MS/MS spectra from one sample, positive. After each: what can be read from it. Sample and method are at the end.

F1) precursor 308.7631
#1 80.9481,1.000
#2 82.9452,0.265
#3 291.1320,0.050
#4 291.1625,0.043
Reads as inorganic or metal-containing ion. Elutes at 40 s.

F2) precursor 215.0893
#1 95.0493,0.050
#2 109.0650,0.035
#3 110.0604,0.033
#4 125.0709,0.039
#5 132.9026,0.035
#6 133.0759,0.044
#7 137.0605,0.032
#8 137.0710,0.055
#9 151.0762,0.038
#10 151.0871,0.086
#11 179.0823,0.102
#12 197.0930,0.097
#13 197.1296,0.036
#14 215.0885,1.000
Tentative composition C8H16NaO5+. A better scan would help confirm this. Elutes at 60 s.

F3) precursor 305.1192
#1 129.0524,0.093
#2 173.0594,1.000 = C11H9O2+
#3 243.1016,0.381
#4 261.1123,0.154
#5 287.1046,0.069
#6 305.1179,0.515 = C20H17O3+ precursor
Tentative composition C20H17O3+. Elutes at 52 s.

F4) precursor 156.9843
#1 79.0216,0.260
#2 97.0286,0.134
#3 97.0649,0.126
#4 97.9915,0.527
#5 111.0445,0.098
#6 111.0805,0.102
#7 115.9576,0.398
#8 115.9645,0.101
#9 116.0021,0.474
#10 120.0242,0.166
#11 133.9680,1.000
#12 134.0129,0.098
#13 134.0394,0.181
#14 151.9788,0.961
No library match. No formula scored well. Elutes at 44 s.

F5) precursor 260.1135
#1 84.0447,0.109 = C4H6NO+
#2 88.0759,1.000 = C4H10NO+
#3 125.0236,0.080 = C6H5O3+
#4 129.0519,0.068
#5 153.0184,0.149
#6 169.0497,0.090 = C8H9O4+ (loss of C3H9NO2)
#7 172.9429,0.105
#8 190.9535,0.110
#9 192.0653,0.061 = C10H10NO3+ (loss of CH8O3)
#10 195.9586,0.080
#11 210.0761,0.065 = C10H12NO4+ (loss of CH6O2)
#12 213.9698,0.083
#13 242.1030,0.383 = C11H16NO5+ (loss of H2O)
#14 260.1132,0.481 = C11H18NO6+ precursor
Tentative composition C11H18NO6+. A better scan would help confirm this. Elutes at 54 s.

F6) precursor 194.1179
#1 107.0492,0.036 = C7H7O+ (loss of C4H9NO)
#2 116.0019,0.024
#3 130.0170,0.022
#4 134.8867,0.029
#5 135.0442,0.444 = C8H7O2+ (loss of C3H9N)
#6 152.8971,0.034
#7 170.9079,0.022
#8 176.0709,0.023
#9 194.1178,1.000 = C11H16NO2+ precursor
The ion is C11H16NO2+. A better scan would help confirm this. Elutes at 43 s.

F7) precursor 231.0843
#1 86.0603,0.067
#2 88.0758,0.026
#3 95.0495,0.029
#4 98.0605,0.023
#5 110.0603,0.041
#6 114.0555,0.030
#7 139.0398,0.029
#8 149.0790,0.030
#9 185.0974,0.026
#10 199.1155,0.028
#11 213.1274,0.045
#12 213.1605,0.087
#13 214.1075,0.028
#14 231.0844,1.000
The ion is C8H16NaO6+. A better scan would help confirm this. Elutes at 58 s.

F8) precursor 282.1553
#1 99.0443,0.489 = C5H7O2+
#2 101.0601,1.000 = C5H9O2+
#3 111.0439,0.218 = C6H7O2+
#4 127.0396,0.257 = C6H7O3+
#5 131.0709,0.317 = C6H11O3+
#6 148.0768,0.177 = C9H10NO+
#7 169.0502,0.310 = C8H9O4+
#8 187.0613,0.356 = C8H11O5+ (loss of C3H13NO2)
#9 219.0870,0.758 = C9H15O6+ (loss of C2H9NO)
#10 236.1281,0.298
#11 237.0983,0.230
#12 264.0900,0.217
#13 264.1245,0.478
#14 264.1649,0.237
Tentative composition C11H24NO7+. This ion alone may not settle the call. Elutes at 79 s.

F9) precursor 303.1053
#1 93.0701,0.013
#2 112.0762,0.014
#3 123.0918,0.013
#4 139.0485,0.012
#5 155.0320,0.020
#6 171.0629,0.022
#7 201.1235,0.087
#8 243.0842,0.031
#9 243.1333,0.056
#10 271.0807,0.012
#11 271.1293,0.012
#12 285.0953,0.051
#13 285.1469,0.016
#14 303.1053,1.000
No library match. No formula scored well. Neutral losses: H2O to 285.0953, C2H4O2 to 243.0842, C5H8O4 to 171.0629. Small ions: 123.0918 C7H11N2+, 112.0762 C6H10NO+, 93.0701 C7H9+. Elutes at 125 s.

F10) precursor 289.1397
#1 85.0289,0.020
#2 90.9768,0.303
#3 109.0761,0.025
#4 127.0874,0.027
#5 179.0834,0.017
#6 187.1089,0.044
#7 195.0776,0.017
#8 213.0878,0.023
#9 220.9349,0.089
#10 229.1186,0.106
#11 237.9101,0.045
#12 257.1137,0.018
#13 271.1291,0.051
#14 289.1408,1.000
Tentative composition C12H21N2O6+. Elutes at 58 s.

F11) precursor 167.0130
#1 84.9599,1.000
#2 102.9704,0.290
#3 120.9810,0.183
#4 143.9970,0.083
Reads as inorganic or metal-containing ion. Elutes at 108 s.

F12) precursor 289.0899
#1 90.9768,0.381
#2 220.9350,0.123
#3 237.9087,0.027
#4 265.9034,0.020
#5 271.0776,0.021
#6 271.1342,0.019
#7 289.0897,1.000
Tentative composition C10H18NaO8+. This spectrum alone may not be enough to confirm it. Elutes at 74 s.

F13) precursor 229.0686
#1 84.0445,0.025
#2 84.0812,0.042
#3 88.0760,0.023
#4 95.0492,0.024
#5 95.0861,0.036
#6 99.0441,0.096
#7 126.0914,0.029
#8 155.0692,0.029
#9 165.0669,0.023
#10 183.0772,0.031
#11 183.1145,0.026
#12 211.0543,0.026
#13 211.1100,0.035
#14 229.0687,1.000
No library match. No formula scored well. Neutral losses: C2H2O3 to 155.0692. Small ions: 99.0441 C5H7O2+, 84.0445 C4H6NO+. Elutes at 63 s.

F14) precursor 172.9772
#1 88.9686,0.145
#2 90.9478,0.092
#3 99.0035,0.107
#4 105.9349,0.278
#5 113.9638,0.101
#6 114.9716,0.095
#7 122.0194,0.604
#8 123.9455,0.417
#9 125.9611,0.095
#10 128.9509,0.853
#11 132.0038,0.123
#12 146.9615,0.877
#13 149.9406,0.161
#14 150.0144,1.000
Reads as inorganic or metal-containing ion. Elutes at 51 s.

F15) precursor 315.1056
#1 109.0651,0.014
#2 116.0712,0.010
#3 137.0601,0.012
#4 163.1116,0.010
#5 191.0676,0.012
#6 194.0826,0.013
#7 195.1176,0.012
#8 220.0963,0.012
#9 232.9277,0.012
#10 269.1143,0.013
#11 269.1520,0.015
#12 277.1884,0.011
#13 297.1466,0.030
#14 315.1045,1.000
Tentative composition C12H20NaO8+. This ion alone may not settle the call. Elutes at 120 s.

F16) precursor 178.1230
#1 76.9283,0.023
#2 91.0544,0.139 = C7H7+ (loss of C4H9NO)
#3 118.8805,0.024
#4 119.0494,0.437 = C8H7O+ (loss of C3H9N)
#5 133.9680,0.021
#6 136.8838,0.018
#7 146.0814,0.035
#8 150.0916,0.022 = C9H12NO+ (loss of C2H4)
#9 151.9787,0.023
#10 154.8941,0.023
#11 154.9355,0.020
#12 160.0760,0.018
#13 178.1227,1.000 = C11H16NO+ precursor
The ion is C11H16NO+. A better scan would help confirm this. Elutes at 42 s.

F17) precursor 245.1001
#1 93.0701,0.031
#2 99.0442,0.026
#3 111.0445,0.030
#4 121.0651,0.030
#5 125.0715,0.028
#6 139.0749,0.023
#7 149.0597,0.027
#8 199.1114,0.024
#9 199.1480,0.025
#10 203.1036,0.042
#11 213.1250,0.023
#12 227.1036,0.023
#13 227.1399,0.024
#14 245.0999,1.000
Tentative composition C9H18NaO6+. A better scan would help confirm this. Elutes at 58 s.

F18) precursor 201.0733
#1 95.0494,0.063 = C6H7O+
#2 109.0652,0.069 = C7H9O+ (loss of H5NaO4)
#3 110.0685,0.063
#4 113.0599,0.136 = C6H9O2+ (loss of CH5NaO3)
#5 123.0443,0.043 = C7H7O2+ (loss of H7NaO3)
#6 128.9512,0.080
#7 131.9747,0.057
#8 135.9452,0.041
#9 141.0550,0.528 = C7H9O3+ (loss of H5NaO2)
#10 146.9614,0.052
#11 151.0392,0.067
#12 155.0706,0.081
#13 183.0661,0.086
#14 201.0739,1.000 = C7H14NaO5+ precursor
Tentative composition C7H14NaO5+. This spectrum alone may not be enough to confirm it. Elutes at 125 s.

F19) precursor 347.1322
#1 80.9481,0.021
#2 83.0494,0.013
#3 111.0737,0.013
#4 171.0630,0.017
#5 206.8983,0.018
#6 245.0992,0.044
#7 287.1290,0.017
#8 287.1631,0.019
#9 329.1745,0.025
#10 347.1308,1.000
Tentative composition C13H24NaO9+. A better scan would help confirm this. Elutes at 76 s.

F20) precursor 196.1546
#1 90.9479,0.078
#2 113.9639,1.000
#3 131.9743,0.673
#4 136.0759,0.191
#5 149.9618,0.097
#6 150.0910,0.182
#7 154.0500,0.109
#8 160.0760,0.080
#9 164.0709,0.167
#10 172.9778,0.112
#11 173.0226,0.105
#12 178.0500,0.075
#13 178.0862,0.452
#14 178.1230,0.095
Reads as inorganic or metal-containing ion. A better scan would help confirm this. Elutes at 62 s.

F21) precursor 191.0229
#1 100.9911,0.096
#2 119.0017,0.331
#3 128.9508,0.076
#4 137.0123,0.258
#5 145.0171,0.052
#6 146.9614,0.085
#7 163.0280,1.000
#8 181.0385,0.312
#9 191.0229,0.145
Reads as metal adduct ion. Elutes at 53 s.

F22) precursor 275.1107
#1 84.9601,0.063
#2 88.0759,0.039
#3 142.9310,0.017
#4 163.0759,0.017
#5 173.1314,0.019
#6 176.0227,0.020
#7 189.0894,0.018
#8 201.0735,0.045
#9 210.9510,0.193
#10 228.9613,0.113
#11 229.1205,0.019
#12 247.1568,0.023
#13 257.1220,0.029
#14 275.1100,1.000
Tentative composition C10H20NaO7+. A better scan would help confirm this. Elutes at 56 s.

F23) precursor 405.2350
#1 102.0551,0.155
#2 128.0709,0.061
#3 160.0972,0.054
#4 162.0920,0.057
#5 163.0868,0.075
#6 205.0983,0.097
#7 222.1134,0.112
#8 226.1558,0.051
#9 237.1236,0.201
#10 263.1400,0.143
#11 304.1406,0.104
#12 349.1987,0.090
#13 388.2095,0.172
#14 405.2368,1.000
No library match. Candidate ion formulas, none certain: C20H34N2NaO5+ 0.26. Neutral losses: NH3 to 388.2095. Small ions: 160.0972 C7H14NO3+, 128.0709 C6H10NO2+, 102.0551 C4H8NO2+. Elutes at 125 s.

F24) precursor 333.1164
#1 132.0806,0.010
#2 155.0312,0.010 = C5H8NaO4+
#3 201.0737,0.032 = C7H14NaO5+
#4 273.0953,0.033 = C10H18NaO7+ (loss of C2H4O2)
#5 273.1470,0.014
#6 287.1362,0.010
#7 315.1000,0.023
#8 333.1155,1.000 = C12H22NaO9+ precursor
Tentative composition C12H22NaO9+. Elutes at 116 s.

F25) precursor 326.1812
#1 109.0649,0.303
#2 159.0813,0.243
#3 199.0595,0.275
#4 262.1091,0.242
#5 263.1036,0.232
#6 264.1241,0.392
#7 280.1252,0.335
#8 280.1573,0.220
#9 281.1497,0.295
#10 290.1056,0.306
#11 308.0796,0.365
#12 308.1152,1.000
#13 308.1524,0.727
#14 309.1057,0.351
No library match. No formula scored well. Small ions: 109.0649 C7H9O+. Elutes at 125 s.

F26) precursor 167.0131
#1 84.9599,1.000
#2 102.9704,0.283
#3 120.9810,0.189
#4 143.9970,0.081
Reads as inorganic or metal-containing ion. Elutes at 54 s.

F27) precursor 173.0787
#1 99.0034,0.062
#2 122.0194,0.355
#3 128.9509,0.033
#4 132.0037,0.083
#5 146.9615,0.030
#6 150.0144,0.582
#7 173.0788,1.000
Tentative composition C6H14NaO4+. A better scan would help confirm this. Elutes at 60 s.

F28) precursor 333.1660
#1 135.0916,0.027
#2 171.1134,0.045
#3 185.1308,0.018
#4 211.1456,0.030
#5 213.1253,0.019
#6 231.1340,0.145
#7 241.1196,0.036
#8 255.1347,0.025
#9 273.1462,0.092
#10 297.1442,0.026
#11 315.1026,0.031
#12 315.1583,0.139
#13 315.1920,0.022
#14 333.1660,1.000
Ion C14H25N2O7+, likely [M+H]+ of C14H24N2O7; structure open. Elutes at 59 s.

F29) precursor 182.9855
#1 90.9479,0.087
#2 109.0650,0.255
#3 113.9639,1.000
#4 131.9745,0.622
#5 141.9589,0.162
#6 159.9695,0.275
Reads as iron adduct ion (FeC5H7N2O2+). A better scan would help confirm this. Elutes at 120 s.

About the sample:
Source given for the study: environmental samples
Instrument: Q Exactive
Preparation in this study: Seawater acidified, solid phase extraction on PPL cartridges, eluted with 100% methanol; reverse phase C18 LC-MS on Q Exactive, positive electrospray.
Extract: solid phase extraction (PPL), methanol
Setting: Station M
Material: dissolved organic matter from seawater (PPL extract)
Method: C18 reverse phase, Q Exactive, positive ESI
Study: Lab ETNP 2017 and 2018
Keywords: DOM, marine metabolomes
MassIVE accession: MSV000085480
